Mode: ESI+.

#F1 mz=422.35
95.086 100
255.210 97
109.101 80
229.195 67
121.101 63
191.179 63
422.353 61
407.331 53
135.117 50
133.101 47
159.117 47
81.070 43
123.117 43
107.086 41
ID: Ion formula probably C30H45O+. The selected precursor is its M+1 isotope peak. Estimated probability 0.58. tR 9.4 min.

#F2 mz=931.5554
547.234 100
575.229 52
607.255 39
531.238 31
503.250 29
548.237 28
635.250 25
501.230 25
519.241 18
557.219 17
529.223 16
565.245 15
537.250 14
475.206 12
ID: Not annotated. tR 9.4 min.

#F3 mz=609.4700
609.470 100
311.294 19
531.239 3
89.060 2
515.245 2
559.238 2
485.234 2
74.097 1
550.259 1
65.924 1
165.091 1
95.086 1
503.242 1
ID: By mass alone: 89.060 C4H9O2+, 74.097 C4H12N+. tR 9.6 min.

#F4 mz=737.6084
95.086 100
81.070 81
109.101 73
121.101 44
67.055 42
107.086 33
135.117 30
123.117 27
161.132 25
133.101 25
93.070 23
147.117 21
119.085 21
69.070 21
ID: By mass alone: 161.132 C12H17+, 147.117 C11H15+, 119.085 C9H11+, 109.101 C8H13+, 107.086 C8H11+, 95.086 C7H11+, 93.070 C7H9+, 81.070 C6H9+, 69.070 C5H9+, 67.055 C5H7+. tR 9.6 min.

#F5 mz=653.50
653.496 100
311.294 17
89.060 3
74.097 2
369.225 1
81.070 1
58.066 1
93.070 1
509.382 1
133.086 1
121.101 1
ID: By mass alone: 89.060 C4H9O2+, 81.070 C6H9+, 74.097 C4H12N+. Often a marker: 89.060 (polyethylene glycol unit); isomers are possible. tR 9.5 min.

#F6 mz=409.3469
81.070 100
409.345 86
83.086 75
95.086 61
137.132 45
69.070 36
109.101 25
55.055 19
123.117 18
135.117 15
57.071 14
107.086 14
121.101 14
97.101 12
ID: By mass alone: 137.132 C10H17+, 109.101 C8H13+, 107.086 C8H11+, 97.101 C7H13+, 95.086 C7H11+, 83.086 C6H11+, 81.070 C6H9+, 69.070 C5H9+. tR 9.5 min.

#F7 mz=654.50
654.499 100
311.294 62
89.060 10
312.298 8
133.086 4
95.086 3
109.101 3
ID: By mass alone: 89.060 C4H9O2+. Often a marker: 89.060 (polyethylene glycol unit); isomers are possible. tR 9.5 min.

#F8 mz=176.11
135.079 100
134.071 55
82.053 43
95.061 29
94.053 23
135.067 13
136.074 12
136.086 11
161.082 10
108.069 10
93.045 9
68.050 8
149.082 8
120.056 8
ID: Not annotated. tR 9.4 min.

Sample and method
Organism: Euphorbiaceae
Mass spectrometer: Q-Exactive Plus
Preparation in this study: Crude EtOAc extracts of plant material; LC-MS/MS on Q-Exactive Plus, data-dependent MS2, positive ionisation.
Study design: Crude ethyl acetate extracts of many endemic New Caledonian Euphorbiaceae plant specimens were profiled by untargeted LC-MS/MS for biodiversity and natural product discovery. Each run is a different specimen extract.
Method: Q-Exactive Plus, ddMS2, positive mode
Material: plant crude extract
Setting: New Caledonia
Extract: ethyl acetate
Study: New Caledonian Euphorbiaceae part2
